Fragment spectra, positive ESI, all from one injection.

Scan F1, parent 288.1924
strong (>30%): 72.0806 [C4H10N+] 143.1179 [C7H15N2O+]
medium (5-30%): 70.0649 [C4H8N+] 128.0344 [C5H6NO3+] 159.0920 [C10H11N2+] 175.1189
weak (<5%): 171.1124 [C8H15N2O2+]
What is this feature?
[M+H]+ of C13H25N3O4; a weak lead is Val-Ala-Val, CC(NC(=O)C(N)C(C)C)C(=O)NC(C(=O)O)C(C)C or something close to it. Class: Polypeptides. Eluted at 2.4 min.
Possible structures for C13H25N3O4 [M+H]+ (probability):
  Val-Ala-Val, CC(NC(=O)C(N)C(C)C)C(=O)NC(C(=O)O)C(C)C: 50%
  none of these: 50%

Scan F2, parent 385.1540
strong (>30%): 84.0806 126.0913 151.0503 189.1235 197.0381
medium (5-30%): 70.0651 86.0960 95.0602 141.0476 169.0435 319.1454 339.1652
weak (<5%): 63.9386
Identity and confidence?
Fragments with one fitting formula: 126.0913 C7H12NO+, 95.0602 C5H7N2+, 86.0960 C5H12N+, 84.0806 C5H10N+, 70.0651 C4H8N+. Commonly read as 84.0806 (lysine or pipecolate immonium), though other structures fit. Tentative formulas, best first: C16H25N4O5S+, score 0.30. Eluted at 2.4 min.

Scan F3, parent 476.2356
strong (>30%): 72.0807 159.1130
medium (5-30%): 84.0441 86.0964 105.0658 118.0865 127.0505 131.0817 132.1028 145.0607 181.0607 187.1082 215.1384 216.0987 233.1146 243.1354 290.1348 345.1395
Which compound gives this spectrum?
Fragments with one fitting formula: 159.1130 C7H15N2O2+, 145.0607 C5H9N2O3+, 131.0817 C5H11N2O2+, 127.0505 C5H7N2O2+, 118.0865 C5H12NO2+, 105.0658 C3H9N2O2+, 86.0964 C5H12N+, 84.0441 C4H6NO+, 72.0807 C4H10N+. Commonly read as 86.0964 (leucine or isoleucine immonium), though other structures fit. Eluted at 2.5 min.

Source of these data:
Sample origin: Amycolatopsis japonicum
Mass spectrometer: Orbitrap ID-X
Preparation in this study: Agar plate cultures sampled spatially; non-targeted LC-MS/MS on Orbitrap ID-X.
Sample: setting: agar plate
Project: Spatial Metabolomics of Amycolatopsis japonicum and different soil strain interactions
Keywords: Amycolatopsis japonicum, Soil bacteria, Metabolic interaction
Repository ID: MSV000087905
